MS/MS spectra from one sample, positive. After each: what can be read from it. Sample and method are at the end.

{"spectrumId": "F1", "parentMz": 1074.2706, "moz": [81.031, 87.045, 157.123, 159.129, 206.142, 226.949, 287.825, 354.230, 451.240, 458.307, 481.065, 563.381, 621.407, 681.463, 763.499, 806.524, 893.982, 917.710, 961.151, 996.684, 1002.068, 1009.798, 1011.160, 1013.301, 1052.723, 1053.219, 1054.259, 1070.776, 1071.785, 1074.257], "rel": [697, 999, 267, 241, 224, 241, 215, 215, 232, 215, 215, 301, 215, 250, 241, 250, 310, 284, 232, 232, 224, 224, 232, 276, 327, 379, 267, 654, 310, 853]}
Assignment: By mass alone: 157.123 C9H17O2+, 87.045 C4H7O2+. No confident formula. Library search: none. Observed at 10.7 min.

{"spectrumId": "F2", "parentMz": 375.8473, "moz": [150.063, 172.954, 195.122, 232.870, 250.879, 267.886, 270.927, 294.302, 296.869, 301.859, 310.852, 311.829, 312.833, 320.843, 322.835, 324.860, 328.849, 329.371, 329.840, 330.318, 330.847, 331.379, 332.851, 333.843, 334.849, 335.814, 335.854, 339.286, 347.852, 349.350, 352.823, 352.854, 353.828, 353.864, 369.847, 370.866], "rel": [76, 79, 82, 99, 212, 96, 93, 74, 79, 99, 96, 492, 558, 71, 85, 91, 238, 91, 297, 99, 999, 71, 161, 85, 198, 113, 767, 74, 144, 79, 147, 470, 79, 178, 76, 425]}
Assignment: Likely inorganic or metal-containing ion. Estimated probability 0.65. Observed at 11.2 min.

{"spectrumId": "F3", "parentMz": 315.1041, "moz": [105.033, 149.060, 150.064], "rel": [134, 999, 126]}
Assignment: Ranked ion formulas (unconfirmed): C9H19N2O10+ (score 0.12, explains 89%). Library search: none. Observed at 12.5 min.

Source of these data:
Organism or sample type: Homo sapiens
Acquired on: maXis
Run details: material: feces
Data set: Danone fermentation study
